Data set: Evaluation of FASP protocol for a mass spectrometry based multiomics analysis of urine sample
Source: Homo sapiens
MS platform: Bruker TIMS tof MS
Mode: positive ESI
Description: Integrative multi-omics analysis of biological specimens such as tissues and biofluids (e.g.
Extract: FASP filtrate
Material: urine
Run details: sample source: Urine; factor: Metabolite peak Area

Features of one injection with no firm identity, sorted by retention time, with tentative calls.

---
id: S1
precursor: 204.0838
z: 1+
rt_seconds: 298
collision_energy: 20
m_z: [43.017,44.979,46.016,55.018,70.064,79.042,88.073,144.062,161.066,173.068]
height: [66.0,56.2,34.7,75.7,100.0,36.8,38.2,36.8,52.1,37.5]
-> Best ion formula, uncertain: C8H14NO5+. A better scan would help confirm this.
Peaks:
  70.064 = C4H8N+
  55.018 = C3H3O+
  43.017 = C2H3O+

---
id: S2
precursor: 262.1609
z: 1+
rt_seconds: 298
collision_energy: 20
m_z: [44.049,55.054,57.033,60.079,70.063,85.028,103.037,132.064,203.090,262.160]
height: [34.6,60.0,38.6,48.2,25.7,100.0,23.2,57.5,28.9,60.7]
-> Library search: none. Ranked ion formulas (unconfirmed): C12H24NO5+, score 0.34. Precursor loses C3H9N to 203.090. Fragments with one fitting formula: 132.064 C5H10NO3+, 103.037 C4H7O3+, 70.063 C4H8N+, 60.079 C3H10N+, 57.033 C3H5O+, 55.054 C4H7+, 44.049 C2H6N+.

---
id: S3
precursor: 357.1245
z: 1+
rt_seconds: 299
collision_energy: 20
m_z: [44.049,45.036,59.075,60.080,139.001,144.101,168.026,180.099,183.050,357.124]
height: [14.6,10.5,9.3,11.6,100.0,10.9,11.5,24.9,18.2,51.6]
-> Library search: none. No formula scored well. Fragments with one fitting formula: 60.080 C3H10N+, 44.049 C2H6N+.

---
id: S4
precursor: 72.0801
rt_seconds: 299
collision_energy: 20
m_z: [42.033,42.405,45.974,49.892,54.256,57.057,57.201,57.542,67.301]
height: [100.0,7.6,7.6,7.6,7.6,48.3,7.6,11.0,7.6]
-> Ion formula C4H10N+; adduct and structure open.
Structure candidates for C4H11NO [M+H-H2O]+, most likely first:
  Dimethylethanolamine, CN(C)CCO (0.30)
  none of these (0.70)
Peaks:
  42.033 = C2H4N+

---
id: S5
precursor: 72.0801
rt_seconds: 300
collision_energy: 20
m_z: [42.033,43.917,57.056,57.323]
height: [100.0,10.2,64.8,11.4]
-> Best ion formula, uncertain: C4H10N+.
Structure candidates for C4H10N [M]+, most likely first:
  ethyl-methyl-methylideneazanium, C=[N+](C)CC (0.10)
  none of these (0.90)
Peaks:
  42.033 = C2H4N+

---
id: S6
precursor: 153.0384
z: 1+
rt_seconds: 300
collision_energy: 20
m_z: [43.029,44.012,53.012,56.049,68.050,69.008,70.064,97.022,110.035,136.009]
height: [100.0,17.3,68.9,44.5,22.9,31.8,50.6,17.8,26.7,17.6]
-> Likely formula C5H4N4O2 ([M+H]+, ion C5H5N4O2+). A better scan would help confirm this.
Structure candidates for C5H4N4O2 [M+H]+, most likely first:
  Oxypurinol, O=c1nc2[nH][nH]cc-2c(=O)[nH]1 (0.35)
  2-amino-4-hydroxy-6-oxo-1H-pyrimidine-5-carbonitrile, N#Cc1c(O)nc(N)[nH]c1=O (0.05)
  none of these (0.60)
Peaks:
  110.035 = C4H4N3O+
  69.008 = C2HN2O+
  53.012 = C2HN2+
  44.012 = CH2NO+

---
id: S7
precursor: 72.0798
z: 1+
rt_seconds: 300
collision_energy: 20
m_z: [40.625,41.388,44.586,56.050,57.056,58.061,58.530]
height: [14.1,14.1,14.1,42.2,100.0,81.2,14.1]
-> Best ion formula, uncertain: C4H10N+. May be an in-source fragment.
Peaks:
  56.050 = C3H6N+

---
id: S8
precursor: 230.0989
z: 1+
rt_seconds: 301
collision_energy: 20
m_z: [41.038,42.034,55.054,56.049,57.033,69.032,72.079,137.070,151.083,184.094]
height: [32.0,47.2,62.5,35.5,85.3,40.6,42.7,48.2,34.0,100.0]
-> Best ion formula, uncertain: C10H16NO5+. A better scan would help confirm this.
Peaks:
  184.094 = C9H14NO3+
  72.079 = C4H10N+
  69.032 = C4H5O+
  57.033 = C3H5O+
  56.049 = C3H6N+
  55.054 = C4H7+
  42.034 = C2H4N+
  41.038 = C3H5+

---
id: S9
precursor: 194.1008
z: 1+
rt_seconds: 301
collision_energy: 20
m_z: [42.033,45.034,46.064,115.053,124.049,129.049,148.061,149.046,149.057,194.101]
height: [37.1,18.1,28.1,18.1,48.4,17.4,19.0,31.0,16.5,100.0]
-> Best ion formula, uncertain: C8H12N5O+. A better scan would help confirm this.
Structure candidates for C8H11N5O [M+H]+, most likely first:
  CN(C)c1nc(O)c2c(ncn2C)n1 (0.29)
  2-(dimethylamino)-9-methyl-1H-purin-6-one, CN(C)c1nc2c(ncn2C)c(=O)[nH]1 (0.05)
  none of these (0.66)
Peaks:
  194.101 = C8H12N5O+ (precursor)
  149.046 = C6H5N4O+
  148.061 = C6H6N5+
  124.049 = C5H6N3O+
  46.064 = C2H8N+
  45.034 = C2H5O+
  42.033 = C2H4N+

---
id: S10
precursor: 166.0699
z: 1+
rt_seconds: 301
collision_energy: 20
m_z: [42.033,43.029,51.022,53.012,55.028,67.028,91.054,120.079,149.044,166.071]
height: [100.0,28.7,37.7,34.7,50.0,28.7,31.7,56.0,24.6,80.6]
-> Likely formula C6H7N5O ([M+H]+, ion C6H8N5O+). A better scan would help confirm this.
Structure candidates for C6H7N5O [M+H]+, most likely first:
  7-MeG, Cn1cnc2nc(N)nc(O)c21 (0.09)
  1-Methylguanine, Cn1c(N)nc2nc[nH]c2c1=O (0.06)
  3-Methyl-guanine, Cn1c(N)nc(=O)c2[nH]cnc21 (0.05)
  none of these (0.80)
Peaks:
  166.071 = C6H8N5O+ (precursor)
  149.044 = C6H5N4O+
  67.028 = C3H3N2+
  55.028 = C2H3N2+
  53.012 = C2HN2+
  42.033 = C2H4N+

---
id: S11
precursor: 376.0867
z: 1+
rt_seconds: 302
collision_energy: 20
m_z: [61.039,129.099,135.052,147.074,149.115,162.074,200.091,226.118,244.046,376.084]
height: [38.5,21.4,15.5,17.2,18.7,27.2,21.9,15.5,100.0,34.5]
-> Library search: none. No formula scored well. Precursor loses C5H8O4 to 244.046. Fragments with one fitting formula: 149.115 C7H17O3+.

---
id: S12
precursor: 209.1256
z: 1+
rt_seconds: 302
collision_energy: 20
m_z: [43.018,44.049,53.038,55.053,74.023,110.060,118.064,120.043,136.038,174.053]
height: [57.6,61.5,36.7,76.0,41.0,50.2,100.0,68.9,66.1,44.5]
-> Best ion formula, uncertain: C11H17N2O2+. A better scan would help confirm this.
Peaks:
  136.038 = C7H6NO2+
  120.043 = C7H6NO+
  118.064 = C8H8N+
  110.060 = C6H8NO+
  74.023 = C2H4NO2+
  55.053 = C4H7+
  53.038 = C4H5+
  44.049 = C2H6N+
  43.018 = C2H3O+

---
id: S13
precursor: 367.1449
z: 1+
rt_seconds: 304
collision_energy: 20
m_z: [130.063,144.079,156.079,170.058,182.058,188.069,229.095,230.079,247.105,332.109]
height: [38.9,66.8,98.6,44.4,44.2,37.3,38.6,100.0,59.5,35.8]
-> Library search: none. Ranked ion formulas (unconfirmed): C17H23N2O7+, score 0.34. Precursor loses H2O + NH3 to 332.109.

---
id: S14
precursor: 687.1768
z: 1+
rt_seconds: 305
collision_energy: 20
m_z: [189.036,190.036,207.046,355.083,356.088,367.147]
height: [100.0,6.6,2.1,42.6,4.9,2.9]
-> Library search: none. Ranked ion formulas (unconfirmed): C23H35N4O20+, score 0.10.

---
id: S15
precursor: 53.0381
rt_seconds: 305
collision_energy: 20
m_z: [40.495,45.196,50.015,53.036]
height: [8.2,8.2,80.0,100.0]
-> Ion formula C4H5+; adduct and structure open. May be an in-source fragment.

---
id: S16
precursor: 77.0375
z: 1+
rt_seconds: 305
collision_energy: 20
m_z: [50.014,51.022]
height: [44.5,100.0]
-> Best ion formula, uncertain: C6H5+.
Structure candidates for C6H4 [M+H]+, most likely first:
  1,2-didehydrobenzene, c1ccccc#1 (0.15)
  none of these (0.85)
Peaks:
  51.022 = C4H3+

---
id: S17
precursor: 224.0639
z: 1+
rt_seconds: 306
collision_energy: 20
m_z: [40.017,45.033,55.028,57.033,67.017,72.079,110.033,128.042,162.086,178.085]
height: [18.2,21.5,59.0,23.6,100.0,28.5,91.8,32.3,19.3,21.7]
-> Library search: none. Ranked ion formulas (unconfirmed): C9H10N3O4+, score 0.11. Fragments with one fitting formula: 72.079 C4H10N+, 57.033 C3H5O+, 55.028 C2H3N2+, 45.033 C2H5O+, 40.017 C2H2N+.

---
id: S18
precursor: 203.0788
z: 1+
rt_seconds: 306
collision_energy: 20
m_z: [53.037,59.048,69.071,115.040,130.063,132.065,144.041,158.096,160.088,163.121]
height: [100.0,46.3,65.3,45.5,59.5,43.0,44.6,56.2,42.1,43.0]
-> Best ion formula, uncertain: C9H12N2NaO2+. This ion alone may not settle the call.
Peaks:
  144.041 = C7H7NNaO+
  69.071 = C5H9+
  59.048 = C3H7O+

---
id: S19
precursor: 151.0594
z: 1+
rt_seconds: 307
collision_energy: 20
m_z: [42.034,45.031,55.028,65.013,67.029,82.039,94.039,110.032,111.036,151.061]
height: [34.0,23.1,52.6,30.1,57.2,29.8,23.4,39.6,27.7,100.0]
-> Ion formula C6H7N4O+; adduct and structure open. A better scan would help confirm this.
Peaks:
  151.061 = C6H7N4O+ (precursor)
  110.032 = C4H4N3O+
  94.039 = C4H4N3+
  82.039 = C3H4N3+
  67.029 = C3H3N2+
  65.013 = C3HN2+
  55.028 = C2H3N2+
  42.034 = C2H4N+

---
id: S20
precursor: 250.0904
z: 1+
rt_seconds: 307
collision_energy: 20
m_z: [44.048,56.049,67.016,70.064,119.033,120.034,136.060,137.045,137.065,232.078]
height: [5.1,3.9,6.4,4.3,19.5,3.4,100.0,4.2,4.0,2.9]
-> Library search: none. Ranked ion formulas (unconfirmed): C9H16NO7+, score 0.89. The first would be C9H15NO7 as [M+H]+. Under C9H16NO7+: fragments: 137.045 C4H9O5+, 136.060 C4H10NO4+, 119.033 C4H7O4+, 70.064 C4H8N+, 67.016 C4H3O+, 44.048 C2H6N+.

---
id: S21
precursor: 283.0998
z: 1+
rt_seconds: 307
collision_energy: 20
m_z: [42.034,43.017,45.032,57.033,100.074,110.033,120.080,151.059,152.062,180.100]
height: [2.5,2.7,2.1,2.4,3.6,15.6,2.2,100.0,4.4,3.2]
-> Tentatively 1-Methylinosine, Cn1cnc2c(ncn2C2OC(CO)C(O)C2O)c1=O (C11H14N4O5, [M+H]+). Class: Purine nucleosides.
Structure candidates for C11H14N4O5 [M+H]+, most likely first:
  1-Methylinosine, Cn1cnc2c(ncn2C2OC(CO)C(O)C2O)c1=O (0.51)
  6-O-methylinosine, COc1ncnc2c1ncn2C1OC(CO)C(O)C1O (0.10)
  none of these (0.39)
Peaks:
  110.033 = C4H4N3O+

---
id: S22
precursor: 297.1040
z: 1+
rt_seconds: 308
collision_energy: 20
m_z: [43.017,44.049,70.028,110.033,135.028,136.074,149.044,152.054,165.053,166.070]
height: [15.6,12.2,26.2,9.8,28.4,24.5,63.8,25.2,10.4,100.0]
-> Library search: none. No formula scored well. Fragments with one fitting formula: 110.033 C4H4N3O+, 70.028 C3H4NO+, 44.049 C2H6N+, 43.017 C2H3O+.

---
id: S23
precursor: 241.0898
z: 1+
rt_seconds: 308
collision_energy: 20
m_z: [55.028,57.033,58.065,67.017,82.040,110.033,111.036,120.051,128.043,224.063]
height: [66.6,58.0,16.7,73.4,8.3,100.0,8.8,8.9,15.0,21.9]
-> Ion formula C9H13N4O4+; adduct and structure open. A better scan would help confirm this.
Structure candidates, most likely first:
  Acadesine, NC(=O)c1ncn(C2OC(CO)C(O)C2O)c1N as [M+H-H2O]+ (0.30)
  NC(=O)c1ncn2c1NCC1OC2C(O)C1O as [M+H]+ (0.05)
  C=C1OC(n2cnc(C(N)=O)c2N)C(O)C1O as [M+H]+ (in silico) (0.03)
  none of these (0.62)
Peaks:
  224.063 = C9H10N3O4+
  128.043 = C4H6N3O2+
  110.033 = C4H4N3O+
  82.040 = C3H4N3+
  67.017 = C4H3O+
  58.065 = C3H8N+
  57.033 = C3H5O+
  55.028 = C2H3N2+

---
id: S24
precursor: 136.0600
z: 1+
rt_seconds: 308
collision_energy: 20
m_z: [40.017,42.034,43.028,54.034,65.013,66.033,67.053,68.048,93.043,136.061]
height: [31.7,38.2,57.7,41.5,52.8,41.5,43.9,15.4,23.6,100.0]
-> Best ion formula, uncertain: C5H6N5+. A better scan would help confirm this.
Peaks:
  136.061 = C5H6N5+ (precursor)
  65.013 = C3HN2+
  54.034 = C3H4N+
  42.034 = C2H4N+
  40.017 = C2H2N+

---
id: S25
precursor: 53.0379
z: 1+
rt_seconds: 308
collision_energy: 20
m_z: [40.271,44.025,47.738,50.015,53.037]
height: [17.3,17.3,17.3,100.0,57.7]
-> Ion formula C4H5+; adduct and structure open. May be an in-source fragment.

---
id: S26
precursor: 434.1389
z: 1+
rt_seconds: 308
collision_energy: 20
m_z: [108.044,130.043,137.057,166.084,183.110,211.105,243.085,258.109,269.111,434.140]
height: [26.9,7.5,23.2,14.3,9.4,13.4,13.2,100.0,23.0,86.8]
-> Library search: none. Ranked ion formulas (unconfirmed): C17H28N3O6S2+, score 0.09. Precursor loses C6H8O6 to 258.109.

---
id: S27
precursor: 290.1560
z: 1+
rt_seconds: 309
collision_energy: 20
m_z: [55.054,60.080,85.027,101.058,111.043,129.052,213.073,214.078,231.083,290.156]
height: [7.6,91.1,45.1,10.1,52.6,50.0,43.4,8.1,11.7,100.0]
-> A weak lead: CAR 6:1;O2, C13H23NO6, [M+H]+.
Peaks:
  290.156 = C13H24NO6+ (precursor)
  231.083 = C10H15O6+
  213.073 = C10H13O5+
  129.052 = C6H9O3+
  111.043 = C6H7O2+
  101.058 = C5H9O2+
  85.027 = C4H5O2+
  60.080 = C3H10N+
  55.054 = C4H7+

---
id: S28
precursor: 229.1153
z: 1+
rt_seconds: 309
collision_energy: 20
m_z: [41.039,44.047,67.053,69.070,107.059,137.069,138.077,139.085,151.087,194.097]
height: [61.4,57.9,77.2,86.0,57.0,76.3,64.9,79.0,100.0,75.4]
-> Best ion formula, uncertain: C10H17N2O4+. This spectrum alone may not be enough to confirm it.
Structure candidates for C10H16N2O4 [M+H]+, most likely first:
  1-(5,6-dimethylpyrazin-2-yl)butane-1,2,3,4-tetrol, Cc1ncc(C(O)C(O)C(O)CO)nc1C (0.11)
  none of these (0.89)
Peaks:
  151.087 = C8H11N2O+
  139.085 = C7H11N2O+
  137.069 = C7H9N2O+
  107.059 = C6H7N2+
  69.070 = C5H9+
  67.053 = C5H7+
  44.047 = C2H6N+
  41.039 = C3H5+

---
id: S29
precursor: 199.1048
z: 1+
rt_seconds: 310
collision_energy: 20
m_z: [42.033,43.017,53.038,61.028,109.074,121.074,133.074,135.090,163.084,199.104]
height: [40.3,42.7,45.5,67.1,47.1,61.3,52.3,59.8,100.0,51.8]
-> Likely formula C9H14N2O3 ([M+H]+, ion C9H15N2O3+).
Structure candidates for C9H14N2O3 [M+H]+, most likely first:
  2-Methyl-3-(2',3',4'-trihydroxybutyl)pyrazine, Cc1nccnc1CC(O)C(O)CO (0.39)
  4-(6-methylpyrazin-2-yl)butane-1,2,3-triol, Cc1cncc(CC(O)C(O)CO)n1 (0.14)
  none of these (0.47)
Peaks:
  199.104 = C9H15N2O3+ (precursor)
  135.090 = C8H11N2+
  133.074 = C8H9N2+
  121.074 = C7H9N2+
  109.074 = C6H9N2+
  61.028 = C2H5O2+
  53.038 = C4H5+
  43.017 = C2H3O+
  42.033 = C2H4N+

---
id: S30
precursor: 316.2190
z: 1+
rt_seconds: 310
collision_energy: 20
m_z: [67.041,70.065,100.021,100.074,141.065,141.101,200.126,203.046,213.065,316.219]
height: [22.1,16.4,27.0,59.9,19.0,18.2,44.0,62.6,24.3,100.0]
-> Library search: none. No formula scored well. Fragments with one fitting formula: 70.065 C4H8N+.

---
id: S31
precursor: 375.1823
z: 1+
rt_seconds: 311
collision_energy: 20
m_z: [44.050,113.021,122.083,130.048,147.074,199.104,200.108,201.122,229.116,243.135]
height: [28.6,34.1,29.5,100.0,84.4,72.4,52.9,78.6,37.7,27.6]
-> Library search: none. No formula scored well. Fragments with one fitting formula: 44.050 C2H6N+.

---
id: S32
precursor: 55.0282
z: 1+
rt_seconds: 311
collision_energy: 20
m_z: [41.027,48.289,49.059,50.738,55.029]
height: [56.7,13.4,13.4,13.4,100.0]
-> Ion formula C2H3N2+; adduct and structure open. May be an in-source fragment.

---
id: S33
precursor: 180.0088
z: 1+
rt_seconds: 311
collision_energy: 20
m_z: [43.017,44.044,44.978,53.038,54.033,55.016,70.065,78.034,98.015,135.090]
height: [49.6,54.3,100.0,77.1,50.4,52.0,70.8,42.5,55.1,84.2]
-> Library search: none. No formula scored well. Fragments with one fitting formula: 55.016 C3H3O+, 54.033 C3H4N+.

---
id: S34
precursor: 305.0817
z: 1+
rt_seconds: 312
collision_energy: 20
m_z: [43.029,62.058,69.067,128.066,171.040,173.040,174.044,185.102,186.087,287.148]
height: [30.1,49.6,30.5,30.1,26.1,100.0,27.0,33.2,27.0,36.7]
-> Best ion formula, uncertain: C11H14N4NaO5+. This ion alone may not settle the call.
Peaks:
  173.040 = C5H10NaO5+
